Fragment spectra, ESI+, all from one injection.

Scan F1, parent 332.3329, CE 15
(58.057, 14)|(91.048, 334)|(92.052, 15)|(240.267, 676) C16H34N+ (loss of C7H8)|(241.270, 151)|(332.333, 999) precursor
-> [M]+ of C23H42N; a weak lead is Benzyl-dimethyl-tetradecylammonium, CCCCCCCCCCCCCC[N+](C)(C)Cc1ccccc1 or something close to it. A better scan would help confirm this. Observed at 14.6 min.
Chance of each structure for C23H42N [M]+: 0.58 Benzyl-dimethyl-tetradecylammonium, CCCCCCCCCCCCCC[N+](C)(C)Cc1ccccc1; 0.42 none of these

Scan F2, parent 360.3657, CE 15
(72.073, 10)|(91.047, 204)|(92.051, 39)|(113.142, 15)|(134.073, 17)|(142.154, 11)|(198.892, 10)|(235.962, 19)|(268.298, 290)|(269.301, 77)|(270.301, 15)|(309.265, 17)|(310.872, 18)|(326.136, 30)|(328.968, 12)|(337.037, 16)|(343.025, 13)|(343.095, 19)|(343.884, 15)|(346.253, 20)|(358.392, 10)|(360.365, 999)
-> Ion formula probably C25H46N+. A better scan would help confirm this. Observed at 14.7 min.

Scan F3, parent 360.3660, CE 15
(58.057, 13)|(65.032, 38)|(65.035, 17)|(72.076, 22)|(91.047, 132)|(106.059, 12)|(178.066, 12)|(268.298, 457) C18H38N+ (loss of C7H8)|(269.297, 38)|(269.304, 122)|(314.247, 12)|(320.168, 24)|(326.991, 19)|(327.965, 23)|(344.021, 18)|(360.366, 999)
-> [M]+ of C25H46N; a weak lead is Cetalkonium, CCCCCCCCCCCCCCCC[N+](C)(C)Cc1ccccc1 or something close to it. Class: Benzene and substituted derivatives. A better scan would help confirm this. Observed at 14.7 min.
Chance of each structure for C25H46N [M]+: 0.58 Cetalkonium, CCCCCCCCCCCCCCCC[N+](C)(C)Cc1ccccc1; 0.03 benzyl-diethyl-tetradecylazanium, CCCCCCCCCCCCCC[N+](CC)(CC)Cc1ccccc1; 0.03 benzyl-dodecyl-dipropylazanium, CCCCCCCCCCCC[N+](CCC)(CCC)Cc1ccccc1; 0.36 none of these

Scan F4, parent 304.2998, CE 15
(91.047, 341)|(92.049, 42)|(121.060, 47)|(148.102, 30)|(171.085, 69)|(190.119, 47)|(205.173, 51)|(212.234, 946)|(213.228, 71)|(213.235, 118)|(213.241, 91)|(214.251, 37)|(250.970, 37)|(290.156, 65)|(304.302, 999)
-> Composition C21H38N+; not identified further. A better scan would help confirm this. Much of the strong signal is not assigned to this ion. Observed at 14.8 min.

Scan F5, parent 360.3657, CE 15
(69.910, 16)|(91.047, 90)|(92.049, 19)|(133.069, 13)|(184.168, 12)|(212.847, 15)|(268.298, 598) C18H38N+ (loss of C7H8)|(269.295, 19)|(269.304, 65)|(271.332, 12)|(274.139, 24)|(286.337, 13)|(327.957, 12)|(327.988, 14)|(345.020, 42)|(345.247, 46)|(360.364, 999) precursor
-> [M]+ of C25H46N; a weak lead is Cetalkonium, CCCCCCCCCCCCCCCC[N+](C)(C)Cc1ccccc1 or something close to it. Class: Benzene and substituted derivatives. A better scan would help confirm this. Observed at 14.8 min.
Chance of each structure for C25H46N [M]+: 0.58 Cetalkonium, CCCCCCCCCCCCCCCC[N+](C)(C)Cc1ccccc1; 0.03 benzyl-diethyl-tetradecylazanium, CCCCCCCCCCCCCC[N+](CC)(CC)Cc1ccccc1; 0.03 benzyl-dodecyl-dipropylazanium, CCCCCCCCCCCC[N+](CCC)(CCC)Cc1ccccc1; 0.36 none of these

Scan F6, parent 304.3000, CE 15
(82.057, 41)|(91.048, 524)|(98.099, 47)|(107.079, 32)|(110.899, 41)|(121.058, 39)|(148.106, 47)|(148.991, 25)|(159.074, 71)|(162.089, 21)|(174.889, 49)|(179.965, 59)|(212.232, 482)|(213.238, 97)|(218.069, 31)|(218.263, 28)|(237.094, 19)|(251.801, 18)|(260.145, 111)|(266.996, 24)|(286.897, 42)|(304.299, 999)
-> Composition C21H38N+; not identified further. A better scan would help confirm this. Much of the strong signal is not assigned to this ion. Observed at 14.6 min.

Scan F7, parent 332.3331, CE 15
(91.047, 290)|(92.051, 18)|(109.902, 36)|(240.267, 601) C16H34N+ (loss of C7H8)|(241.270, 140)|(332.333, 999) precursor
-> [M]+ of C23H42N; a weak lead is Benzyl-dimethyl-tetradecylammonium, CCCCCCCCCCCCCC[N+](C)(C)Cc1ccccc1 or something close to it. A better scan would help confirm this. Observed at 14.6 min.
Chance of each structure for C23H42N [M]+: 0.58 Benzyl-dimethyl-tetradecylammonium, CCCCCCCCCCCCCC[N+](C)(C)Cc1ccccc1; 0.42 none of these

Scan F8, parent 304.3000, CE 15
(58.059, 37)|(91.047, 215)|(121.022, 44)|(134.051, 115)|(145.093, 34)|(169.888, 48)|(183.116, 57)|(183.159, 35)|(189.109, 54)|(190.158, 41) C13H20N+ (loss of C8H18)|(193.164, 28)|(202.119, 38)|(212.234, 999) C14H30N+ (loss of C7H8)|(212.255, 31)|(213.238, 109)|(216.132, 40)|(248.980, 34)|(249.101, 25)|(278.117, 44)|(290.287, 35)|(294.766, 31)|(304.299, 958) precursor
-> [M]+ of C21H38N: Benzododecinium, CCCCCCCCCCCC[N+](C)(C)Cc1ccccc1, or an isomer much like it. Class: Benzene and substituted derivatives. A better scan would help confirm this. Observed at 14.6 min.
Chance of each structure for C21H38N [M]+: 0.91 Benzododecinium, CCCCCCCCCCCC[N+](C)(C)Cc1ccccc1; 0.09 none of these

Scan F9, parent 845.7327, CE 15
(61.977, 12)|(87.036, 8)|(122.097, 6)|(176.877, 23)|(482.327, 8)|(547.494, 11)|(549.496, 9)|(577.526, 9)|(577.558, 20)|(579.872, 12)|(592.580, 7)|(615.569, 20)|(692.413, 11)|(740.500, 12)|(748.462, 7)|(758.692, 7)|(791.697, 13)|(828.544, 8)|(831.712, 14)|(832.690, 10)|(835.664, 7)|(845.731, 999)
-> Precursor loses 3 H2O to 791.697. Observed at 14.7 min.

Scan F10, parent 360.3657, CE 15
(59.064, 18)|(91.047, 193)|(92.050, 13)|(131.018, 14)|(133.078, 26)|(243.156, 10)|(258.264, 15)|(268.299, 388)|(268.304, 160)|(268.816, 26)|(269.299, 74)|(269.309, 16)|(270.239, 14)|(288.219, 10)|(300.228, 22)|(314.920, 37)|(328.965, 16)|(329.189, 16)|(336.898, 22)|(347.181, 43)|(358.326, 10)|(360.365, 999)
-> Ion formula probably C25H46N+. A better scan would help confirm this. Observed at 14.7 min.

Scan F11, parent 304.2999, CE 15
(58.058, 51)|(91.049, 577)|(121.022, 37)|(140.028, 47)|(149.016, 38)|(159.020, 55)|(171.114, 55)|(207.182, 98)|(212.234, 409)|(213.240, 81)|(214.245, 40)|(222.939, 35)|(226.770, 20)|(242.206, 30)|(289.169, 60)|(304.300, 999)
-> Composition C21H38N+; not identified further. A better scan would help confirm this. Observed at 14.6 min.

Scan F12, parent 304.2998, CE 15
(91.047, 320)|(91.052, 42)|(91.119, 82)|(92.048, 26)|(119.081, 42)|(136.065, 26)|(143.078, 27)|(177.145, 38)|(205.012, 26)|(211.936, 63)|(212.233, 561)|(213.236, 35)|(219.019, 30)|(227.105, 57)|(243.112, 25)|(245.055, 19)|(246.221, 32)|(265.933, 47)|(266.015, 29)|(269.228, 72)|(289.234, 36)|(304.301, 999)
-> Ion formula probably C21H38N+. Observed at 14.6 min.

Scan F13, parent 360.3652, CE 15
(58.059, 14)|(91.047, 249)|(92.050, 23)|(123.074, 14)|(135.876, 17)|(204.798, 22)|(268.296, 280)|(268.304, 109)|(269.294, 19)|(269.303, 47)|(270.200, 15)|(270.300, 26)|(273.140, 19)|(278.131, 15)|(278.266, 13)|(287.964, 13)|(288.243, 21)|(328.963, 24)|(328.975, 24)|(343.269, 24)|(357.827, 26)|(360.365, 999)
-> Ion formula probably C25H46N+. A better scan would help confirm this. Observed at 14.8 min.

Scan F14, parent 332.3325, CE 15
(58.057, 18)|(91.047, 213)|(92.051, 17)|(176.042, 10)|(240.265, 469) C16H34N+ (loss of C7H8)|(241.270, 116)|(332.332, 999) precursor
-> [M]+ of C23H42N; a weak lead is Benzyl-dimethyl-tetradecylammonium, CCCCCCCCCCCCCC[N+](C)(C)Cc1ccccc1 or something close to it. A better scan would help confirm this. Observed at 14.7 min.
Chance of each structure for C23H42N [M]+: 0.58 Benzyl-dimethyl-tetradecylammonium, CCCCCCCCCCCCCC[N+](C)(C)Cc1ccccc1; 0.42 none of these

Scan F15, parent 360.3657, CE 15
(77.060, 22)|(91.047, 108)|(92.053, 13)|(114.845, 12)|(117.061, 17)|(143.070, 17)|(184.010, 23)|(208.173, 12)|(217.090, 25)|(255.234, 17)|(268.291, 59)|(268.300, 383) C18H38N+ (loss of C7H8)|(269.299, 104)|(269.315, 15)|(270.252, 39)|(270.305, 37)|(274.916, 18)|(289.219, 22)|(300.236, 39)|(305.153, 23)|(330.018, 13)|(360.365, 999) precursor
-> [M]+ of C25H46N; a weak lead is Cetalkonium, CCCCCCCCCCCCCCCC[N+](C)(C)Cc1ccccc1 or something close to it. A better scan would help confirm this. Observed at 14.6 min.
Chance of each structure for C25H46N [M]+: 0.57 Cetalkonium, CCCCCCCCCCCCCCCC[N+](C)(C)Cc1ccccc1; 0.03 benzyl-diethyl-tetradecylazanium, CCCCCCCCCCCCCC[N+](CC)(CC)Cc1ccccc1; 0.03 benzyl-dodecyl-dipropylazanium, CCCCCCCCCCCC[N+](CCC)(CCC)Cc1ccccc1; 0.37 none of these

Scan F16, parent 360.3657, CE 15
(91.047, 72)|(92.049, 14)|(131.083, 14)|(132.074, 13)|(136.104, 10)|(161.070, 8)|(206.112, 11)|(209.118, 12)|(222.210, 11)|(234.840, 10)|(262.200, 11)|(268.299, 350) C18H38N+ (loss of C7H8)|(269.298, 76)|(269.304, 34)|(270.304, 40)|(305.219, 11)|(328.979, 12)|(342.086, 8)|(360.365, 999)
-> [M]+ of C25H46N; a weak lead is Cetalkonium, CCCCCCCCCCCCCCCC[N+](C)(C)Cc1ccccc1 or something close to it. Observed at 14.7 min.
Chance of each structure for C25H46N [M]+: 0.64 Cetalkonium, CCCCCCCCCCCCCCCC[N+](C)(C)Cc1ccccc1; 0.36 none of these

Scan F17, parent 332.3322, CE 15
(58.058, 14)|(91.047, 176)|(92.051, 17)|(240.266, 491) C16H34N+ (loss of C7H8)|(241.268, 94)|(332.332, 999) precursor
-> [M]+ of C23H42N; a weak lead is Benzyl-dimethyl-tetradecylammonium, CCCCCCCCCCCCCC[N+](C)(C)Cc1ccccc1 or something close to it. A better scan would help confirm this. Observed at 14.8 min.
Chance of each structure for C23H42N [M]+: 0.58 Benzyl-dimethyl-tetradecylammonium, CCCCCCCCCCCCCC[N+](C)(C)Cc1ccccc1; 0.42 none of these

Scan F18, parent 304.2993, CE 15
(91.048, 478)|(122.079, 74)|(127.045, 37)|(172.111, 163)|(178.117, 33)|(191.066, 59)|(193.092, 33)|(203.115, 78)|(212.234, 941) C14H30N+ (loss of C7H8)|(213.241, 113)|(237.215, 89)|(267.021, 74)|(278.128, 76)|(304.300, 999) precursor
-> [M]+ of C21H38N: Benzododecinium, CCCCCCCCCCCC[N+](C)(C)Cc1ccccc1, or an isomer much like it. Class: Benzene and substituted derivatives. A better scan would help confirm this. Observed at 14.8 min.
Chance of each structure for C21H38N [M]+: 0.91 Benzododecinium, CCCCCCCCCCCC[N+](C)(C)Cc1ccccc1; 0.09 none of these

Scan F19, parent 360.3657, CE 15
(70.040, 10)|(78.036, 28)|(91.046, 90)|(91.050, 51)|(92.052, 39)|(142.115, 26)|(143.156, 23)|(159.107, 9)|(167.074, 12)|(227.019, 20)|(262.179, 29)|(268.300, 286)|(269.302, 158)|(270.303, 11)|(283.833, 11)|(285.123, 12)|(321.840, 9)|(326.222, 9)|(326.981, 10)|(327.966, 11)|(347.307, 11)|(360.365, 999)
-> Ion formula probably C25H46N+. A better scan would help confirm this. Observed at 14.6 min.

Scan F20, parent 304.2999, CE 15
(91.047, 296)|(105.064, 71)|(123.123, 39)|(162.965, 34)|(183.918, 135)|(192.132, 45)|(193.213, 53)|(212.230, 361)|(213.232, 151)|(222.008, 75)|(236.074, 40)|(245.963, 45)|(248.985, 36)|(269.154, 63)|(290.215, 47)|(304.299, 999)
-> Composition C21H38N+; not identified further. A better scan would help confirm this. Observed at 14.6 min.

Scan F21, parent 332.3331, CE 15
(58.058, 16)|(91.047, 217)|(153.856, 11)|(240.266, 442) C16H34N+ (loss of C7H8)|(240.772, 11)|(241.268, 99)|(242.275, 10)|(280.328, 10)|(299.699, 9)|(332.333, 999) precursor
-> [M]+ of C23H42N; a weak lead is Benzyl-dimethyl-tetradecylammonium, CCCCCCCCCCCCCC[N+](C)(C)Cc1ccccc1 or something close to it. A better scan would help confirm this. Observed at 14.6 min.
Chance of each structure for C23H42N [M]+: 0.58 Benzyl-dimethyl-tetradecylammonium, CCCCCCCCCCCCCC[N+](C)(C)Cc1ccccc1; 0.42 none of these

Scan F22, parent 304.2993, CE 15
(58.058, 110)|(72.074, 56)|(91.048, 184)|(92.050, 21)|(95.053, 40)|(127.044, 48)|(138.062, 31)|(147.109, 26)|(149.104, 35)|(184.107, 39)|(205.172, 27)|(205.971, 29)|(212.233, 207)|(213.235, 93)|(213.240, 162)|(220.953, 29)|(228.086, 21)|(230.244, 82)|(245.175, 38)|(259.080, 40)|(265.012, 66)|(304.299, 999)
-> Ion formula probably C21H38N+. Observed at 14.8 min.

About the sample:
Acquired on: Waters SYNAPT G2-S
